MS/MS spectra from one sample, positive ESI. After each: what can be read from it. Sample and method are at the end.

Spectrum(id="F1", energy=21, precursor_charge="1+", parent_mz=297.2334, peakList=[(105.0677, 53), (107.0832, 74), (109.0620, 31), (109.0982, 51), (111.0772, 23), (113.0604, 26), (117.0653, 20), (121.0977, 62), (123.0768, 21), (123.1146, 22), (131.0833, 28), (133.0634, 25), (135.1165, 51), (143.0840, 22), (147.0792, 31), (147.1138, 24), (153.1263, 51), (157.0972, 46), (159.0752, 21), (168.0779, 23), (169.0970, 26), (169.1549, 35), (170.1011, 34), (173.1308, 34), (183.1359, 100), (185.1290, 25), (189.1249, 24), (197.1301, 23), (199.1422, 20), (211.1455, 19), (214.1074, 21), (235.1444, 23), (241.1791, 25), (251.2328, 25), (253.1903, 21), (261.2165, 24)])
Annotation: By mass alone: 135.1165 C10H15+. RT 501 s.

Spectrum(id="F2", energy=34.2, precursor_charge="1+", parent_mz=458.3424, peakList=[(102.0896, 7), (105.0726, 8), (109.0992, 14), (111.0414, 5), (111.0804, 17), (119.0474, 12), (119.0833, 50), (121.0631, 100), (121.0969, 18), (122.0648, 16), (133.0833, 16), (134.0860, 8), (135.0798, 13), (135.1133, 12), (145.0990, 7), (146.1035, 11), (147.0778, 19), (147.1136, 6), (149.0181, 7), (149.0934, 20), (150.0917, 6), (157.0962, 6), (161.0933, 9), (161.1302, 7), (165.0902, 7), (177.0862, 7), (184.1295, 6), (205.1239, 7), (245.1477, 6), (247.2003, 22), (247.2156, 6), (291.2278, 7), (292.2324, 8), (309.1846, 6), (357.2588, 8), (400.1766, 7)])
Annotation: Ion formula probably C25H48NO6+. The call may need more than this one scan. Much of the strong signal is not assigned to this ion. RT 501 s.

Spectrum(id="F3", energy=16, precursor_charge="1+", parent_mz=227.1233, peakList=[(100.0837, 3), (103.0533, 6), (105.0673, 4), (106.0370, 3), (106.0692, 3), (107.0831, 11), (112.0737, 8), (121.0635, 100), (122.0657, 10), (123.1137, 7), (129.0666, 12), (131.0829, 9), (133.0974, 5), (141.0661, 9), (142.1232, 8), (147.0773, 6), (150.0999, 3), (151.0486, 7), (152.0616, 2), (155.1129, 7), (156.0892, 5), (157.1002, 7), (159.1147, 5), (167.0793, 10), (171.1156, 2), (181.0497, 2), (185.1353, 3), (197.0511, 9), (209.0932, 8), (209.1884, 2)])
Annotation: No annotation. RT 501 s.

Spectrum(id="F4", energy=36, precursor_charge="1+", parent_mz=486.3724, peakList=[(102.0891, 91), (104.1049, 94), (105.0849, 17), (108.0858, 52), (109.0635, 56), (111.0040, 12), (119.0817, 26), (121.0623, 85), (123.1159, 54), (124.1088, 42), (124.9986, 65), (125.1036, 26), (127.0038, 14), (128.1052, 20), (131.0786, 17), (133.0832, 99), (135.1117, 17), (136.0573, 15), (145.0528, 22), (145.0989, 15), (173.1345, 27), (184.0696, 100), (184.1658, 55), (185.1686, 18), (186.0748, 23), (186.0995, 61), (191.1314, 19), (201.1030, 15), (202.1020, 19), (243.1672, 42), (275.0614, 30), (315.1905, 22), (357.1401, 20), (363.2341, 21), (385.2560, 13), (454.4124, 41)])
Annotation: By mass alone: 135.1117 C5H15N2O2+, 123.1159 C9H15+. RT 503 s.

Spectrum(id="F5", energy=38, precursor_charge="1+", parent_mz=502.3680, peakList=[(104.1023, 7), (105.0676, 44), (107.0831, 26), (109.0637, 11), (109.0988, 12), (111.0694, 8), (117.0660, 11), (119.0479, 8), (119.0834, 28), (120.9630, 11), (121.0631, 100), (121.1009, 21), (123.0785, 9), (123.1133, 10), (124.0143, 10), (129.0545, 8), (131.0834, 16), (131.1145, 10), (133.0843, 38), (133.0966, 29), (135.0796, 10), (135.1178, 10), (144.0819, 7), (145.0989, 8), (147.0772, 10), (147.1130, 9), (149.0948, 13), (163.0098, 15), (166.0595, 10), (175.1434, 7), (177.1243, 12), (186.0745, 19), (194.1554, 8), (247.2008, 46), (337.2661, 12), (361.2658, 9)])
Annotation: By mass alone: 135.0796 C9H11O+, 121.1009 C9H13+. The spectrum may be mixed. RT 506 s.

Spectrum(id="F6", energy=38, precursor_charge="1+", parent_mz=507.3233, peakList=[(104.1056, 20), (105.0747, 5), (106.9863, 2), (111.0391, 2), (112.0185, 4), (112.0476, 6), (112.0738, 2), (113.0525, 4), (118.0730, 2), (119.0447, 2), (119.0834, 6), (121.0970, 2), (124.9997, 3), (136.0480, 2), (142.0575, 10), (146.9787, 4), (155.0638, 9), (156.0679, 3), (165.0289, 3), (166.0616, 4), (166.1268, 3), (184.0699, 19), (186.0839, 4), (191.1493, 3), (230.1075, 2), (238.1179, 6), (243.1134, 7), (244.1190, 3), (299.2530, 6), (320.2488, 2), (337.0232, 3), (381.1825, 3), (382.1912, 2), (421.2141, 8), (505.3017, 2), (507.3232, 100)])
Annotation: By mass alone: 104.1056 C5H14NO+. Often a marker: 104.1056 (choline); isomers are possible. RT 507 s.

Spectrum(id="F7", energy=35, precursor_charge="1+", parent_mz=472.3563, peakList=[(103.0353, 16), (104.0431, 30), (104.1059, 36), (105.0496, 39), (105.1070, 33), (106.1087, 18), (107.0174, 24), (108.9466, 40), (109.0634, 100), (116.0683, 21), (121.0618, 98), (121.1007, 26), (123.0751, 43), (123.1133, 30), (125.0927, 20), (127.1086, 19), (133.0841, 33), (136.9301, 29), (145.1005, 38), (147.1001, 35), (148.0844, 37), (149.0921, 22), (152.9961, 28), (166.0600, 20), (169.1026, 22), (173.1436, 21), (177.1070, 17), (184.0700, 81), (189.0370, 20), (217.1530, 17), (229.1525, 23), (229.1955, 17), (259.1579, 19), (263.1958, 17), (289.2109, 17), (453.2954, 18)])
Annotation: By mass alone: 145.1005 C11H13+, 121.1007 C9H13+, 104.1059 C5H14NO+. Often a marker: 104.1059 (choline); isomers are possible. RT 513 s.

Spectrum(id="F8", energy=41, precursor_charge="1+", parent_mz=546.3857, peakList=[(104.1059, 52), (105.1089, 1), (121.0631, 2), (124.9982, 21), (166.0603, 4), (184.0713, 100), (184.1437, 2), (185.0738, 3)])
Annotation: Main product ions: 184.0713 C5H15NO4P+, 124.9982 C2H6O4P+, 104.1059 C5H14NO+. A weak lead: LPC O-21:3, C29H56NO6P, [M+H]+. (p = 0.52). RT 518 s.

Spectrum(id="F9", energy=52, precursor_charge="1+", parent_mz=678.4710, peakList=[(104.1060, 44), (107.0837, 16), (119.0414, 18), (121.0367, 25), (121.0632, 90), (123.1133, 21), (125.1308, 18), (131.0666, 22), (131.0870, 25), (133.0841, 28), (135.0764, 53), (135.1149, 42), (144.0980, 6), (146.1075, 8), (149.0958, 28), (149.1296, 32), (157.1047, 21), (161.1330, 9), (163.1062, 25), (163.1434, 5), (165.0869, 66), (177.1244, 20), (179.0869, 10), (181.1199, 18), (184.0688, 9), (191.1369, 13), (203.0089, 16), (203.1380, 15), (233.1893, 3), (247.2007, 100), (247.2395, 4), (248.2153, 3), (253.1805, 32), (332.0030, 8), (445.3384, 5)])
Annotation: By mass alone: 149.0958 C10H13O+, 135.1149 C10H15+, 104.1060 C5H14NO+. Often a marker: 104.1060 (choline); isomers are possible. RT 527 s.

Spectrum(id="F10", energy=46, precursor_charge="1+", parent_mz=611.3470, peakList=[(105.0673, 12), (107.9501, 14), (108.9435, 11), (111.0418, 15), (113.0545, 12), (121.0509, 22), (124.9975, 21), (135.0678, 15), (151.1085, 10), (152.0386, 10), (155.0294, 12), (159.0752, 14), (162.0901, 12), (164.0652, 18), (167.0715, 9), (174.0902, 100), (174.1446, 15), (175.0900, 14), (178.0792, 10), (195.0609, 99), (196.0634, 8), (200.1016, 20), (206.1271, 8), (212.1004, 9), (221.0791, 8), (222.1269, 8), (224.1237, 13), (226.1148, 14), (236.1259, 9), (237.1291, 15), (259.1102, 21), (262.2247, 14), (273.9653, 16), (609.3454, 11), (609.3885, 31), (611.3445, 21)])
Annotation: By mass alone: 159.0752 C6H11N2O3+. RT 538 s.

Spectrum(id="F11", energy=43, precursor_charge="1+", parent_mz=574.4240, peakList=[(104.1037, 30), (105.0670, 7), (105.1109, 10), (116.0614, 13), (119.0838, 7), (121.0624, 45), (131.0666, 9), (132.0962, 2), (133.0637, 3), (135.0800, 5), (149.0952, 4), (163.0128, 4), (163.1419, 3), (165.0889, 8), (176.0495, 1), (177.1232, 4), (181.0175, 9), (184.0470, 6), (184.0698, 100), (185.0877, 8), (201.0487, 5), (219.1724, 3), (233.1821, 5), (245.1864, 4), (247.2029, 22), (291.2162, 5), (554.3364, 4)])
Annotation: By mass alone: 135.0800 C9H11O+, 119.0838 C9H11+. RT 541 s.

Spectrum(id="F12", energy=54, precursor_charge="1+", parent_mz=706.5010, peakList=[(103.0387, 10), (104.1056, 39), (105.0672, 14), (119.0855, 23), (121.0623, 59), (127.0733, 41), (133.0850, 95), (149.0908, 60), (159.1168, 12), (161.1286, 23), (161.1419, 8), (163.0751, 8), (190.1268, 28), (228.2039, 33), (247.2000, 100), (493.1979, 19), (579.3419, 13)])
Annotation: By mass alone: 149.0908 C5H13N2O3+, 133.0850 C6H13O3+, 104.1056 C5H14NO+. Often a marker: 133.0850 (polyethylene glycol unit), 104.1056 (choline); isomers are possible. RT 544 s.

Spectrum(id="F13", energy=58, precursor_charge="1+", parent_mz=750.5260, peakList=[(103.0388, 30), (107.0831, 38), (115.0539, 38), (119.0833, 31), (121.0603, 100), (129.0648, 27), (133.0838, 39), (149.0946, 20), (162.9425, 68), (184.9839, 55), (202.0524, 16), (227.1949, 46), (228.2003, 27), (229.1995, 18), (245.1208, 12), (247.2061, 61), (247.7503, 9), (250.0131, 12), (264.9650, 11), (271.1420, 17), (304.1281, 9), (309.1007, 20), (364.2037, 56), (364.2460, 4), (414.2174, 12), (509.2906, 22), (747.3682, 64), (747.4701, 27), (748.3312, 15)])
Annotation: By mass alone: 129.0648 C5H9N2O2+, 115.0539 C9H7+, 103.0388 C4H7O3+. RT 554 s.

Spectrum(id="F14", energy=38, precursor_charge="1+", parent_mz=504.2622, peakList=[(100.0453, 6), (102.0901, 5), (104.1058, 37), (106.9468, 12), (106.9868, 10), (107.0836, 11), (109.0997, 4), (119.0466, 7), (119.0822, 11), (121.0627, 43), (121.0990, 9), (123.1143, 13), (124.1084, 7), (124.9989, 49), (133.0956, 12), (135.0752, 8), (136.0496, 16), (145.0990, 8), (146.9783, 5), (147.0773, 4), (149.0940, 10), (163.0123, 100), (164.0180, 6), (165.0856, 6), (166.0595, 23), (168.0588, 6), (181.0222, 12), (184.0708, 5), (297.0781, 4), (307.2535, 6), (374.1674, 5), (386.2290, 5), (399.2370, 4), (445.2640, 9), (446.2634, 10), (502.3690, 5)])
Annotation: By mass alone: 133.0956 C5H13N2O2+, 104.1058 C5H14NO+. Often a marker: 104.1058 (choline); isomers are possible. The spectrum may be mixed. RT 554 s.

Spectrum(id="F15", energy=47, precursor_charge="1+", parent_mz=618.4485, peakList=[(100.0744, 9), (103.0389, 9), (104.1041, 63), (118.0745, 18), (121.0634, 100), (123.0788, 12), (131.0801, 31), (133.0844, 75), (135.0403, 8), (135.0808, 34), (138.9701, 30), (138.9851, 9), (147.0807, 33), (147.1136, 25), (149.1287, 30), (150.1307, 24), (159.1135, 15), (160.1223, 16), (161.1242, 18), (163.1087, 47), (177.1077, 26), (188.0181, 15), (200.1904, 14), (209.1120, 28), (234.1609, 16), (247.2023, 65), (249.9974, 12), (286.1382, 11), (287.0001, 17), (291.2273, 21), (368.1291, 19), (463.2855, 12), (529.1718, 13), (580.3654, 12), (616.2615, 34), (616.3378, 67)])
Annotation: By mass alone: 131.0801 C5H11N2O2+, 103.0389 C4H7O3+. RT 555 s.

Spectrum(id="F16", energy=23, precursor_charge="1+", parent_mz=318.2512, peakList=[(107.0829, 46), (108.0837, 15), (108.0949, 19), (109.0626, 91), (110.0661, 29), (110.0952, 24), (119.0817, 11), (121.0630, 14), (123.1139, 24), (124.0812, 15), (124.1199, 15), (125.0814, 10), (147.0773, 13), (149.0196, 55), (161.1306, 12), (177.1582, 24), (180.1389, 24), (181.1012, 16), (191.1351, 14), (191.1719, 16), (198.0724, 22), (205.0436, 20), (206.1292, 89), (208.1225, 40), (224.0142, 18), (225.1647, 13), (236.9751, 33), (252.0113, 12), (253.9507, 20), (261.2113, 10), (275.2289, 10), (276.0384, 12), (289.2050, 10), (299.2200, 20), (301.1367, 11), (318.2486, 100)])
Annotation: By mass alone: 161.1306 C12H17+, 110.0952 C7H12N+. RT 562 s.

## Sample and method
Species: Homo sapiens
MS platform: Agilent 6550 QTOF
Method: RPLC positive mode
Material: follicular fluid
This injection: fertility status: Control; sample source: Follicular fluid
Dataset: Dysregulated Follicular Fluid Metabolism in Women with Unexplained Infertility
